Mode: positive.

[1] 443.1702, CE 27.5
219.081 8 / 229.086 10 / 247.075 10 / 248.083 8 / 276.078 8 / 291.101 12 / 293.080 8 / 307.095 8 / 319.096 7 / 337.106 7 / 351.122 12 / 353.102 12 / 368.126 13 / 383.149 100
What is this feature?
C24H27O8+; most likely C24H26O8 as [M+H]+. No structure assigned.
Annotated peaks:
  m/z 383.149 C22H23O6+ (C2H4O2 lost)
  m/z 368.126 C21H20O6+•
  m/z 353.102 C20H17O6+ (C4H10O2 lost)
  m/z 351.122 C21H19O5+ (C3H8O3 lost)
  m/z 293.080 C18H13O4+ (C6H14O4 lost)
  m/z 291.101 C19H15O3+ (C5H12O5 lost)
  m/z 247.075 C17H11O2+ (C7H16O6 lost)
  m/z 229.086 C14H13O3+
  m/z 219.081 C16H11O+

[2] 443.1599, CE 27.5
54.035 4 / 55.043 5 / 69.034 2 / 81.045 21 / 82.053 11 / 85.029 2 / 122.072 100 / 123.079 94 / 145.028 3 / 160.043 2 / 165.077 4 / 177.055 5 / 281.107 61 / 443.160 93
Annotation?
Tentative composition C18H27N4O7S+.
Annotated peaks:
  m/z 443.160 C18H27N4O7S+ precursor
  m/z 281.107 C12H17N4O2S+ (C6H10O5 lost)
  m/z 177.055 C10H9O3+
  m/z 123.079 C6H9N3+•
  m/z 122.072 C6H8N3+
  m/z 81.045 C4H5N2+
Ranked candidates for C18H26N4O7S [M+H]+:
  Cc1ncc(Cn2c(C)c(CCOC3OC(CO)C(O)C(O)C3O)sc2=O)c(N)n1 (in silico) 17%
  none of these 83%

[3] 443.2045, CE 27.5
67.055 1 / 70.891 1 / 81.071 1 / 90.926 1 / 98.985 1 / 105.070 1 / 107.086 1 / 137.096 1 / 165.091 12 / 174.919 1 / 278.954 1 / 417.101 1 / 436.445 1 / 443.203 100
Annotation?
Tentative composition C23H32NaO7+.
Annotated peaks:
  m/z 443.203 C23H32NaO7+ precursor
  m/z 165.091 C10H13O2+
  m/z 137.096 C9H13O+
  m/z 107.086 C8H11+
  m/z 105.070 C8H9+
  m/z 81.071 C6H9+
  m/z 67.055 C5H7+

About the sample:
Source given for the study: Sagittaria trifolia
MS platform: Q Exactive
Project: Reference metabolome of Sagittaria trifolia, several tissues, redundant spectra removed
